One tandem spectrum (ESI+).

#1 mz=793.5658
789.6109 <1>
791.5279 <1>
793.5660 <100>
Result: Ion formula C40H82NaO13+; adduct and structure open. This ion alone may not settle the call. Observed at 7.6 min.
